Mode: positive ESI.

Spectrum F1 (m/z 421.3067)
strong (>30%): 114.0914 [C6H12NO+] 403.2955 [C24H39N2O3+ (loss of H2O)] 404.2980
medium (5-30%): 67.0546 [C5H7+] 69.0702 [C5H9+] 70.0654 [C4H8N+] 72.0810 [C4H10N+] 81.0699 [C6H9+] 95.0854 [C7H11+] 109.1011 [C8H13+] 123.1167 [C9H15+] 129.0698 [C10H9+] 131.1179 [C6H15N2O+] 147.0804 [C10H11O+] 149.0961 [C10H13O+] 151.0752 [C9H11O2+] 163.0749 [C10H11O2+] 175.0751 [C11H11O2+] 175.1109 [C12H15O+] 185.0959 [C13H13O+] 189.1274 [C13H17O+] 227.1791 [C17H23+] 231.1500 [C14H19N2O+] 245.1898 [C17H25O+] 255.1740 273.1838 [C18H25O2+] 344.2589 [C22H34NO2+ (loss of C2H7NO2)] 361.2831 [C22H37N2O2+ (loss of C2H4O2)]
weak (<5%): 93.0698 107.0854 135.0805 147.1166 159.1164 161.0968 189.0909 421.3060 [precursor]
Interpretation: Ion C24H41N2O4+, likely [M+H]+ of C24H40N2O4; structure open. Estimated probability 0.83. tR 275 s.

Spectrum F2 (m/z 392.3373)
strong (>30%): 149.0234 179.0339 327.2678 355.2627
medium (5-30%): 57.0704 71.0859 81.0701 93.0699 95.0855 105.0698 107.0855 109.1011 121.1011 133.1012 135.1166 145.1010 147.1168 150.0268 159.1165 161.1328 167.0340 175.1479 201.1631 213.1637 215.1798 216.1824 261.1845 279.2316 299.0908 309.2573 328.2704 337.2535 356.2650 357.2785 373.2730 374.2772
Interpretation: Fragments with one fitting formula: 161.1328 C12H17+, 159.1165 C12H15+, 147.1168 C11H15+, 145.1010 C11H13+, 135.1166 C10H15+, 133.1012 C10H13+, 121.1011 C9H13+, 109.1011 C8H13+, 107.0855 C8H11+, 105.0698 C8H9+, 95.0855 C7H11+, 93.0699 C7H9+, 81.0701 C6H9+, 71.0859 C5H11+, 57.0704 C4H9+. No confident formula. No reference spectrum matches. tR 264 s.

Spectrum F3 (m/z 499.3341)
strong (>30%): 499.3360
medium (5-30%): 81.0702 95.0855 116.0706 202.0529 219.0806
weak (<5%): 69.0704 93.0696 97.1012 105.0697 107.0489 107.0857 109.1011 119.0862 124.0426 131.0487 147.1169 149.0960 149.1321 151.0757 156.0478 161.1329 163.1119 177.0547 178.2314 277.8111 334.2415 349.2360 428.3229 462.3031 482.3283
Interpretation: Fragments with one fitting formula: 161.1329 C12H17+, 149.1321 C11H17+, 147.1169 C11H15+, 119.0862 C9H11+, 116.0706 C5H10NO2+, 109.1011 C8H13+, 107.0857 C8H11+, 105.0697 C8H9+, 97.1012 C7H13+, 95.0855 C7H11+, 93.0696 C7H9+, 81.0702 C6H9+, 69.0704 C5H9+. No confident formula. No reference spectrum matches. tR 276 s.

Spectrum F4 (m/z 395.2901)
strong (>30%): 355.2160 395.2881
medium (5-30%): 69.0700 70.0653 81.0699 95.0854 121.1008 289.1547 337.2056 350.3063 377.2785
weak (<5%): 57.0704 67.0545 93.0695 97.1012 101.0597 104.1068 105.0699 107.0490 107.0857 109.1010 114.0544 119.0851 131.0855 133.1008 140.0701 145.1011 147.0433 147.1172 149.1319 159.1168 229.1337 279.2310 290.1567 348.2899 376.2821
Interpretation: Tentative composition C22H39N2O4+. A better scan would help confirm this. tR 268 s.

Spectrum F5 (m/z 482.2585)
strong (>30%): 126.0219 [C2H8NO3S+] 151.0754 [C9H11O2+] 191.1066 [C12H15O2+]
medium (5-30%): 75.0265 [C3H7S+] 81.0700 [C6H9+] 92.0528 [C3H10NS+] 95.0857 [C7H11+] 109.1012 [C8H13+] 121.1010 [C9H13+] 133.1010 [C10H13+] 135.1165 [C10H15+] 147.1171 [C11H15+] 152.0786 177.0909 [C11H13O2+] 189.1643 [C14H21+] 203.0532 [C12H11OS+] 205.1221 [C13H17O2+] 207.1744 [C14H23O+] 332.1880 [C16H30NO4S+] 335.1882 [C16H31O5S+] 337.2056 [C16H33O5S+] 337.2527 [C24H33O+] 428.2953 429.2980
weak (<5%): 67.0545 93.0700 105.0699 107.0855 119.0854 123.0802 123.1166 145.1012 161.1321 173.1326 187.1110 219.1741
Interpretation: Ion C25H40NO6S+, likely [M+H]+ of C25H39NO6S; structure open. Estimated probability 0.79. tR 271 s.
Structure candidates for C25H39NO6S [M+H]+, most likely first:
- CC(=CCCC1(C)CCc2cc(O)c(C)c(C)c2O1)CCCC(C)C(=O)NCCS(=O)(=O)O (in silico), p=15%
- something else, p=85%

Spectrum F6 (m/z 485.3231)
strong (>30%): 485.3245 [precursor]
medium (5-30%): 81.0702 [C6H9+] 85.0286 [C4H5O2+] 95.0856 [C7H11+] 109.1013 [C8H13+] 121.1013 [C9H13+] 177.0546 [C10H9O3+] 299.1980 [C18H28NaO2+] 413.3041
weak (<5%): 55.0549 [C4H7+] 67.0546 [C5H7+] 79.0545 [C6H7+] 86.0964 93.0702 [C7H9+] 97.1015 [C7H13+] 105.0702 [C8H9+] 107.0856 [C8H11+] 109.0649 [C7H9O+] 131.0863 [C10H11+] 135.1170 [C10H15+] 137.1321 [C10H17+] 145.0285 [C9H5O2+] 146.0604 147.1168 [C11H15+] 159.1173 [C12H15+] 173.1325 [C13H17+] 175.1493 179.1086 209.1155 [C10H18NaO3+] 213.1631 [C16H21+] 275.2007 [C18H27O2+] 288.9220 431.3170 [C27H43O4+ (loss of CH3NaO)] 433.2092 433.2776 463.2163
Interpretation: Ion C28H46NaO5+, likely [M+Na]+ of C28H46O5; structure open. Estimated probability 0.71. tR 276 s.

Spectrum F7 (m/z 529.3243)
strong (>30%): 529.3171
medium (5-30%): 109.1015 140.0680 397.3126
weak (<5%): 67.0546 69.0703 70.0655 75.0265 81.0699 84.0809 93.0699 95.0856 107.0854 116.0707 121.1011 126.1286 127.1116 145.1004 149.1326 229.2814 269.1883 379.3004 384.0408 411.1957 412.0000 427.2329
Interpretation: Fragments with one fitting formula: 149.1326 C11H17+, 145.1004 C11H13+, 126.1286 C8H16N+, 121.1011 C9H13+, 116.0707 C5H10NO2+, 109.1015 C8H13+, 107.0854 C8H11+, 95.0856 C7H11+, 93.0699 C7H9+, 84.0809 C5H10N+, 81.0699 C6H9+, 70.0655 C4H8N+, 69.0703 C5H9+, 67.0546 C5H7+. Possible markers: 84.0809 (lysine or pipecolate immonium), 70.0655 (proline immonium). No confident formula. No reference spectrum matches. tR 267 s.

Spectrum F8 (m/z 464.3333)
strong (>30%): 405.2610 [C22H38NaO5+ (loss of C3H9N)]
medium (5-30%): 81.0700 [C6H9+] 90.0551 [C3H8NO2+] 95.0855 [C7H11+] 107.0105 [C4H4NaO2+] 121.1011 [C9H13+] 159.1167 [C12H15+] 177.0908 [C11H13O2+] 321.2381 [C18H34NaO3+] 406.2654 428.3173
weak (<5%): 54.8912 67.0546 69.0704 70.0655 85.0649 93.0698 [C7H9+] 107.0855 [C8H11+] 109.1012 [C8H13+] 119.0855 133.1014 135.1165 137.0601 147.1169 149.0956 [C10H13O+] 153.0912 153.1289 157.1010 187.1474 197.1316 201.1640 [C15H21+] 253.1955 322.2398 339.2694 409.3144 429.3110
Interpretation: Ion C25H47NNaO5+, likely [M+Na]+ of C25H47NO5; structure open. Estimated probability 0.96. tR 276 s.

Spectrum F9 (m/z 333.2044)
strong (>30%): 149.0599 [C9H9O2+] 165.0910 [C10H13O2+] 173.1175 [C9H17O3+] 333.2036 [precursor]
medium (5-30%): 57.0704 [C4H9+] 67.0546 [C5H7+] 69.0702 [C5H9+] 81.0701 [C6H9+] 85.1012 [C6H13+] 91.0542 [C7H7+] 93.0696 [C7H9+] 95.0857 [C7H11+] 97.1013 [C7H13+] 105.0335 [C7H5O+] 107.0853 [C8H11+] 109.1011 [C8H13+] 121.1013 [C9H13+] 133.1008 [C10H13+] 135.1165 [C10H15+] 149.0962 [C10H13O+] 150.0630 155.1066 [C9H15O2+] 203.1078 249.1847 [C16H25O2+ (loss of C2H5NaO2)] 270.2430 279.2312 281.2110 [C17H29O3+ (loss of CHNaO)] 297.1842 315.1941 [C18H28NaO3+ (loss of H2O)]
weak (<5%): 55.0547 [C4H7+] 60.0449 119.0853 [C9H11+] 123.1166 [C9H15+] 137.0958 [C9H13O+] 147.1169 [C11H15+] 177.0919 [C11H13O2+]
Interpretation: Ion C18H30NaO4+, likely [M+Na]+ of C18H30O4; structure open. Estimated probability 0.72. tR 272 s.

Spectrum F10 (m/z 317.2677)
strong (>30%): 55.0547 [C4H7+] 69.0702 [C5H9+] 81.0701 [C6H9+] 83.0857 [C6H11+] 95.0855 [C7H11+] 97.1012 [C7H13+] 109.1012 [C8H13+] 111.1169 [C8H15+] 121.1010 [C9H13+] 245.2263 [C18H29+ (loss of H8O4)] 263.2366 [C18H31O+ (loss of 3 H2O)] 281.2471 [C18H33O2+ (loss of 2 H2O)]
medium (5-30%): 57.0704 [C4H9+] 67.0546 [C5H7+] 71.0857 [C5H11+] 93.0699 [C7H9+] 97.0648 [C6H9O+] 105.0696 [C8H9+] 107.0855 [C8H11+] 119.0853 [C9H11+] 123.1167 [C9H15+] 125.1325 [C9H17+] 133.1011 [C10H13+] 135.1168 [C10H15+] 137.0963 [C9H13O+] 147.1169 [C11H15+] 149.0598 149.1324 [C11H17+] 151.1120 [C10H15O+] 161.1323 [C12H17+] 163.1483 [C12H19+] 165.1277 [C11H17O+] 175.1481 179.1434 189.1642 264.2399
Interpretation: Likely 9,10-Dihydroxystearic acid, CCCCCCCCC(O)C(O)CCCCCCCC(=O)O or a close isomer (C18H36O4, [M+H]+). Estimated probability 0.83. tR 269 s.

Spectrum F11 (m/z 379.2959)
strong (>30%): 70.0655 [C4H8N+] 72.0811 [C4H10N+] 165.0184 183.0287 185.0958 [C13H13O+] 255.1741 285.0752 361.2855 [C22H37N2O2+ (loss of H2O)]
medium (5-30%): 67.0546 [C5H7+] 69.0702 [C5H9+] 79.0544 [C6H7+] 81.0701 [C6H9+] 91.0543 [C7H7+] 93.0699 [C7H9+] 95.0856 [C7H11+] 105.0699 [C8H9+] 107.0855 [C8H11+] 109.1013 [C8H13+] 119.0857 [C9H11+] 121.1014 [C9H13+] 133.1013 [C10H13+] 157.1013 [C12H13+] 171.0807 [C12H11O+] 171.1169 [C13H15+] 199.1119 [C14H15O+] 203.1793 [C15H23+] 227.1796 256.1772 264.0179 273.0756 286.0785 326.2484 [C22H32NO+ (loss of 2 H2O + NH3)] 343.2751 [C22H35N2O+ (loss of 2 H2O)] 344.2590 [C22H34NO2+ (loss of H2O + NH3)] 362.2893 379.2957 [precursor]
Interpretation: Ion C22H39N2O3+, likely [M+H]+ of C22H38N2O3; structure open. Estimated probability 0.74. tR 273 s.

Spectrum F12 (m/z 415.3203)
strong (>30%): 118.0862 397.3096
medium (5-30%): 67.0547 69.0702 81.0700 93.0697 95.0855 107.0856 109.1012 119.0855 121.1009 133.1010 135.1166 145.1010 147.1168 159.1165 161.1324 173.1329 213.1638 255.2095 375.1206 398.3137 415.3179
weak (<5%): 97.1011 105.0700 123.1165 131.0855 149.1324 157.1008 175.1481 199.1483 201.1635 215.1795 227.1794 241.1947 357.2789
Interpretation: Composition C27H43O3+; not identified further. Much of the strong signal is not assigned to this ion. tR 269 s.

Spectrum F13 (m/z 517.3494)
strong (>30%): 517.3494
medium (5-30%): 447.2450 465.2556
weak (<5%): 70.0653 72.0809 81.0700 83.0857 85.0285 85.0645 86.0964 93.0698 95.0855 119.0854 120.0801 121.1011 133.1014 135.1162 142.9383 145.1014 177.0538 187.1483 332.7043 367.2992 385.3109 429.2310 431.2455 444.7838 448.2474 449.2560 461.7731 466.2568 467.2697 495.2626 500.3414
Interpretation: Fragments with one fitting formula: 145.1014 C11H13+, 135.1162 C10H15+, 133.1014 C10H13+, 121.1011 C9H13+, 119.0854 C9H11+, 95.0855 C7H11+, 93.0698 C7H9+, 86.0964 C5H12N+, 85.0285 C4H5O2+, 83.0857 C6H11+, 81.0700 C6H9+, 72.0809 C4H10N+, 70.0653 C4H8N+. No confident formula. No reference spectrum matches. tR 265 s.

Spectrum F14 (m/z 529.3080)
strong (>30%): 529.3059 [precursor]
medium (5-30%): 70.0654 [C4H8N+] 95.0857 [C7H11+] 140.0683 195.0986
weak (<5%): 61.9544 67.0548 [C5H7+] 81.0701 [C6H9+] 86.0966 [C5H12N+] 93.0699 [C7H9+] 97.0656 [C6H9O+] 109.1010 [C8H13+] 115.1362 121.1010 [C9H13+] 134.9594 135.1171 [C10H15+] 173.1328 [C13H17+] 197.0823 [C11H9N4+] 379.2938
Interpretation: Tentative composition C22H41N8O7+. The call may need more than this one scan. Estimated probability 0.53. tR 276 s.

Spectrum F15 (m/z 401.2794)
strong (>30%): 401.2776 [precursor]
medium (5-30%): 55.0547 [C4H7+] 57.0703 [C4H9+] 67.0545 [C5H7+] 69.0702 [C5H9+] 81.0702 [C6H9+] 83.0858 [C6H11+] 93.0700 [C7H9+] 95.0856 [C7H11+] 97.1012 [C7H13+] 109.1011 [C8H13+] 111.1169 [C8H15+] 121.1012 [C9H13+] 122.0270 123.1167 [C9H15+] 133.1014 [C10H13+] 135.1169 [C10H15+] 147.1167 [C11H15+] 149.1328 [C11H17+] 161.1321 [C12H17+] 245.2259 [C18H29+] 263.2370 [C18H31O+]
weak (<5%): 71.0858 [C5H11+] 86.0602 [C4H8NO+] 105.0700 [C8H9+] 107.0855 [C8H11+] 119.0857 [C9H11+] 126.0221 137.1325 [C10H17+] 151.1119 [C10H15O+] 159.1172 [C12H15+] 163.1474 [C12H19+] 175.1482 [C13H19+] 189.1635 [C14H21+] 193.1592 [C13H21O+] 383.3287
Interpretation: Tentative composition C22H38N2NaO3+. Another ion of the same compound would help confirm this. Estimated probability 0.55. tR 272 s.

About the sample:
Species: Mus musculus
Acquired on: Q Exactive
This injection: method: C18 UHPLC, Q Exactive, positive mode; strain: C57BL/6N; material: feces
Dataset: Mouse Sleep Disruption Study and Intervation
